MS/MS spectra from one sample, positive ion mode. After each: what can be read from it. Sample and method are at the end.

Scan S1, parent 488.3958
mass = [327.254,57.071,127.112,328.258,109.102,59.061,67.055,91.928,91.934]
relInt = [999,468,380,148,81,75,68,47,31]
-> Best ion formula, uncertain: C27H54NO6+. Retention time: 8.5 min.
Assigned peaks: 327.254 C19H35O4+ loss of C8H19NO2; 127.112 C8H15O+; 109.102 C8H13+; 67.055 C5H7+; 57.071 C4H9+

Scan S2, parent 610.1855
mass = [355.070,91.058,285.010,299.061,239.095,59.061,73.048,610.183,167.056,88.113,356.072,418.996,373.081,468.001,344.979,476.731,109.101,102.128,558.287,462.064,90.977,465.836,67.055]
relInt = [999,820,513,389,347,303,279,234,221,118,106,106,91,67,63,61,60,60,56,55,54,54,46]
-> Reads as siloxane background ion. Estimated probability 0.95. Retention time: 8.6 min.

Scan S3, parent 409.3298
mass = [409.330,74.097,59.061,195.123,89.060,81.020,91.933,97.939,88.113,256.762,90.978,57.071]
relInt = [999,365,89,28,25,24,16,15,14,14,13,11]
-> By mass alone: 89.060 C4H9O2+, 74.097 C4H12N+, 59.061 C2H7N2+. Retention time: 8.6 min.

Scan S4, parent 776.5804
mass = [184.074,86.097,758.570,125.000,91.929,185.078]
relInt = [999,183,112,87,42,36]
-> C42H83NO9P+; most likely C42H82NO9P as [M+H]+. No structure assigned. Class: Glycerophospholipids. Estimated probability 0.83. Retention time: 8.7 min.
Assigned peaks: 758.570 C42H81NO8P+ loss of H2O; 125.000 C2H6O4P+; 86.097 C5H12N+

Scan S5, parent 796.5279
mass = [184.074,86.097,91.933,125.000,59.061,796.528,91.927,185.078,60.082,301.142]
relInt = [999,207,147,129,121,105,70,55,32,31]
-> Best ion formula, uncertain: C42H80KNO8P+. This ion alone may not settle the call. Estimated probability 0.51. Retention time: 8.8 min.
Assigned peaks: 796.528 precursor; 86.097 C5H12N+

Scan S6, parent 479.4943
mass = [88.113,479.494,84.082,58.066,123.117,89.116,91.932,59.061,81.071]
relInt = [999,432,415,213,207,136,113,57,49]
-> Best ion formula, uncertain: C31H63N2O+. Estimated probability 0.80. Retention time: 8.6 min.
Assigned peaks: 479.494 precursor; 123.117 C9H15+; 88.113 C5H14N+; 84.082 C5H10N+; 81.071 C6H9+; 59.061 C2H7N2+; 58.066 C3H8N+

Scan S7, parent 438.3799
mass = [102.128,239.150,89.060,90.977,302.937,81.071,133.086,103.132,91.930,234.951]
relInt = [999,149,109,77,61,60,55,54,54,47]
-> Best ion formula, uncertain: C23H52NO6+. Class: Organooxygen compounds. Estimated probability 0.76. Retention time: 8.6 min.
Assigned peaks: 239.150 C10H23O6+ loss of C13H29N; 81.071 C6H9+

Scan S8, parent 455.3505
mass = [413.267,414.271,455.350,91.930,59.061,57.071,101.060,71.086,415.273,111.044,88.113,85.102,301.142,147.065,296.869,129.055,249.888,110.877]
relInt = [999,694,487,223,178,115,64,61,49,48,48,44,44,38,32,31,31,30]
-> Composition C28H48NaO3+; not identified further. This ion alone may not settle the call. Some main peaks are unassigned, so the spectrum may be mixed. Retention time: 8.8 min.

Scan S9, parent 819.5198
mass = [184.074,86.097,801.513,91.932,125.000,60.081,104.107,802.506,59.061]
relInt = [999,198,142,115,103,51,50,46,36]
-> Precursor loses H2O to 801.513. By mass alone: 86.097 C5H12N+, 60.081 C3H10N+. Retention time: 8.6 min.

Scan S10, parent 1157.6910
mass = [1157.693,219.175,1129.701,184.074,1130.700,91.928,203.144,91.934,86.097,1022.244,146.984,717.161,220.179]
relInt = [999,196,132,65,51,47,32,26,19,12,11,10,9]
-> Precursor loses CO to 1129.701. By mass alone: 86.097 C5H12N+. Retention time: 8.6 min.

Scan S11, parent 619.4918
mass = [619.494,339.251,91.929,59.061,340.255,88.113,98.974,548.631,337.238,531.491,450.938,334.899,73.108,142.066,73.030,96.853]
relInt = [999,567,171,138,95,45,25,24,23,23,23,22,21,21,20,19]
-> By mass alone: 88.113 C5H14N+, 59.061 C2H7N2+. Retention time: 8.4 min.

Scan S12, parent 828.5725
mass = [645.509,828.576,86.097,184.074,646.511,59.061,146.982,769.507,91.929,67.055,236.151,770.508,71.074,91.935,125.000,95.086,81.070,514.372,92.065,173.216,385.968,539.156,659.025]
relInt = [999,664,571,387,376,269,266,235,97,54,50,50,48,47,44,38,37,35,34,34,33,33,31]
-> Tentatively the lipid PC 35:1;O2 (C43H84NO10P, [M+Na]+). Estimated probability 0.58. Retention time: 8.4 min.
Assigned peaks: 828.576 precursor; 769.507 C40H75NaO10P+ loss of C3H9N; 236.151 C10H22NO5+; 146.982 C2H5NaO4P+; 86.097 C5H12N+; 67.055 C5H7+

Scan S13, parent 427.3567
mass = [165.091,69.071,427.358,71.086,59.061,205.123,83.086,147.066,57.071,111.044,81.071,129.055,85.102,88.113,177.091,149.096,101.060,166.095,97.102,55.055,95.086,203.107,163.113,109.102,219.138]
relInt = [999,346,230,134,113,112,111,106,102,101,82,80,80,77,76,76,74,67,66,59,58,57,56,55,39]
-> [M+H]+ of C29H46O2; a weak lead is CC(C)=CCCC(C)=CCCC(C)CCCC1(C)CCc2c(C)c(O)c(C)c(C)c2O1 or something close to it. Class: Prenol lipids. Estimated probability 0.51. Retention time: 8.4 min.
Assigned peaks: 427.358 precursor; 205.123 C13H17O2+; 203.107 C13H15O2+; 177.091 C11H13O2+; 165.091 C10H13O2+; 163.113 C11H15O+; 149.096 C10H13O+; 111.044 C6H7O2+; 109.102 C8H13+; 101.060 C5H9O2+; 97.102 C7H13+; 95.086 C7H11+; 85.102 C6H13+; 83.086 C6H11+; 81.071 C6H9+; 71.086 C5H11+; 69.071 C5H9+; 57.071 C4H9+; 55.055 C4H7+
Ranked candidates for C29H46O2 [M+H]+: CC(C)=CCCC(C)=CCCC(C)CCCC1(C)CCc2c(C)c(O)c(C)c(C)c2O1, p=0.29; other, p=0.71

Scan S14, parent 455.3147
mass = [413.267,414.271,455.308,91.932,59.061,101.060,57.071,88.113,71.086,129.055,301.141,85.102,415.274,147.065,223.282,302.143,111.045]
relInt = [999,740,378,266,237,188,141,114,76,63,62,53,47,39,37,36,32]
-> Best ion formula, uncertain: C27H44NaO4+. Retention time: 8.7 min.

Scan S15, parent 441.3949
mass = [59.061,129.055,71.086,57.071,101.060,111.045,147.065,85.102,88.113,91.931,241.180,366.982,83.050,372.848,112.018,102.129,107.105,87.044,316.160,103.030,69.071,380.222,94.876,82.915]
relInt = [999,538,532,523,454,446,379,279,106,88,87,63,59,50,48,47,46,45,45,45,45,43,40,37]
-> C27H53O4+; most likely C27H52O4 as [M+H]+. No structure assigned. Class: Fatty Acyls. Estimated probability 0.90. Retention time: 8.7 min.
Assigned peaks: 241.180 C14H25O3+; 147.065 C6H11O4+; 129.055 C6H9O3+; 111.045 C6H7O2+; 101.060 C5H9O2+; 87.044 C4H7O2+; 85.102 C6H13+; 83.050 C5H7O+; 71.086 C5H11+; 69.071 C5H9+; 57.071 C4H9+
Ranked candidates for C27H52O4 [M+H]+: CCCCCCCCCCCCCOC(=O)CCCCC(=O)OCCCCCCCC (in silico), p=0.14; other, p=0.86

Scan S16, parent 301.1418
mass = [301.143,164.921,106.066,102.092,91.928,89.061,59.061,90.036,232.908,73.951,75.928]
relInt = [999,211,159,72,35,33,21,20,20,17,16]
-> By mass alone: 106.066 C7H8N+, 89.061 C4H9O2+, 59.061 C2H7N2+. Often a marker: 89.061 (polyethylene glycol unit); isomers are possible. Retention time: 8.5 min.

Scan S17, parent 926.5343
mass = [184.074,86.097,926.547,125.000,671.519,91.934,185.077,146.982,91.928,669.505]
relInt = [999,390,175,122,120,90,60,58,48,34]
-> Best ion formula, uncertain: C50H82KNO10P+. Estimated probability 0.50. Retention time: 8.5 min.
Assigned peaks: 926.547 precursor; 86.097 C5H12N+

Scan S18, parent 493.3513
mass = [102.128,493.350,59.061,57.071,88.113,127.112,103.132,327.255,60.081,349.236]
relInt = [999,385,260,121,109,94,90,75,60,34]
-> Composition C27H50NaO6+; not identified further. Some main peaks are unassigned, so the spectrum may be mixed. Retention time: 8.5 min.

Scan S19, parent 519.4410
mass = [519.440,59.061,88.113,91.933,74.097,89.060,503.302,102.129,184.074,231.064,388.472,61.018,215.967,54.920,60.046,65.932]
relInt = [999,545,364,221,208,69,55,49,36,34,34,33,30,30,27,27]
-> Best ion formula, uncertain: C31H60NaO4+. This ion alone may not settle the call. Some main peaks are unassigned, so the spectrum may be mixed. Retention time: 8.7 min.

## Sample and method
Species: Homo sapiens
Instrument: Q-Exactive
Preparation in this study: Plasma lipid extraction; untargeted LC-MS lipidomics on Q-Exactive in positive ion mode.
Material: plasma
Clinical group: normal control
Method: positive mode LC-MS, Q-Exactive
Study: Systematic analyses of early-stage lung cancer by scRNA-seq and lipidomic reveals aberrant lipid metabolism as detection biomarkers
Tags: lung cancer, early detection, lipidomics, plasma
